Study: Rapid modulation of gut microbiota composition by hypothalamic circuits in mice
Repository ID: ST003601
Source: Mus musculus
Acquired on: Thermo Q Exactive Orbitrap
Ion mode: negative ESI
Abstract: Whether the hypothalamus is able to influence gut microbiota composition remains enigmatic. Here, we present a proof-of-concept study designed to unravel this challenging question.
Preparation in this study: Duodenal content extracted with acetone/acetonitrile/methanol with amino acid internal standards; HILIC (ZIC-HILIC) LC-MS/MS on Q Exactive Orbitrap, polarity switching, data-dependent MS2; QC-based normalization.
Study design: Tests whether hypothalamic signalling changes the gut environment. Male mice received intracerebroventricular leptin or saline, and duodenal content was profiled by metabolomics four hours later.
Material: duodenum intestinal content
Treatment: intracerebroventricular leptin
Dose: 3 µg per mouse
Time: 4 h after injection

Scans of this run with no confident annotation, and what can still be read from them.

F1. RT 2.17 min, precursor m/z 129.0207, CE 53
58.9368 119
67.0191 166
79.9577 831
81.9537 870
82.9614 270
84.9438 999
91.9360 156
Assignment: Likely inorganic or metal-containing ion. The spectrum may be mixed.

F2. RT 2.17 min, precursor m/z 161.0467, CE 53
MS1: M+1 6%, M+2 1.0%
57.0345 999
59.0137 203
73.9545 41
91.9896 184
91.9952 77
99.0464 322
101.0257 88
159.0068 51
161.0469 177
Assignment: By mass alone: 59.0137 C2H3O2-, 57.0345 C3H5O-. Formula: undetermined. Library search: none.

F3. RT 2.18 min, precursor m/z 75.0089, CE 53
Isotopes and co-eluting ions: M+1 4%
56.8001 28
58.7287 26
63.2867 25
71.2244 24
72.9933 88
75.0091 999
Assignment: The ion is C2H3O3-. A better scan would help confirm this.

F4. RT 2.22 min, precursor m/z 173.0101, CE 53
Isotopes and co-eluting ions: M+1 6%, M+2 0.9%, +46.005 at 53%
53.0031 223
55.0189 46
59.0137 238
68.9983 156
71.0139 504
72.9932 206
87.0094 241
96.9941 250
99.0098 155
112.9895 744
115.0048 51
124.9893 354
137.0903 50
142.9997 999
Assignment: Losses from the precursor: CH2O to 142.9997, C2H4O2 to 112.9895, C2H2O3 to 99.0098, C3H2O3 to 87.0094. By mass alone: 72.9932 C2HO3-, 71.0139 C3H3O2-, 59.0137 C2H3O2-. Formula: undetermined. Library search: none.

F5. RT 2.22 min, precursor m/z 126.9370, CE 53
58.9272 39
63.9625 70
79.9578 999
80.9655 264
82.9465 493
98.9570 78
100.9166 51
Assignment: Likely inorganic or metal-containing ion. The spectrum may be mixed.

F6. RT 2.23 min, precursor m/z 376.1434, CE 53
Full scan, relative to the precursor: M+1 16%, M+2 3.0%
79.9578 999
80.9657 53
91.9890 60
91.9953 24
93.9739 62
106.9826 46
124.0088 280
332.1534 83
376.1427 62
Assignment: Ranked ion formulas (unconfirmed): C16H26NO7S- (score 0.56, explains 47%). If right, neutral C16H27NO7S, [M-H]-. Under C16H26NO7S-: assigned ions: 332.1534 C15H26NO5S-, 80.9657 HO3S-. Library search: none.

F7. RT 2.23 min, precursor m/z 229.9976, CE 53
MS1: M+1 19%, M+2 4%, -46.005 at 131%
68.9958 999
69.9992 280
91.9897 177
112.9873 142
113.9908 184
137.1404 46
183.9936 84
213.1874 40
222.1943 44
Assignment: Best ion formula, uncertain: C4H3F6O4-. What was isolated is the M+1 isotope of that ion.

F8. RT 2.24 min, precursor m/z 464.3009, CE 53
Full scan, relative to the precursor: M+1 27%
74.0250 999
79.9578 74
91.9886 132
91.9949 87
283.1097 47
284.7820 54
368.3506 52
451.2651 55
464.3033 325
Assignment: Likely glycocholic acid, CC(CCC(=O)NCC(=O)O)C1CCC2C3C(O)CC4CC(O)CCC4(C)C3CC(O)C12C or a close isomer (C26H43NO6, [M-H]-). A better scan would help confirm this.
Chance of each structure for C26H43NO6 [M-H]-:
- glycohyocholic acid, CC(CCC(=O)NCC(=O)O)C1CCC2C3C(O)C(O)C4CC(O)CCC4(C)C3CCC12C (0.14)
- glycocholic acid, CC(CCC(=O)NCC(=O)O)C1CCC2C3C(O)CC4CC(O)CCC4(C)C3CC(O)C12C (0.14)
- CC(CCC(=O)NCC(=O)O)C1CCC2C3(O)CCC4CC(O)CCC4(C)C3CC(O)C12C (0.03)
- not listed (0.69)
Assigned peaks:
- 74.0250 C2H4NO2-
- 464.3033 C26H42NO6- (precursor)
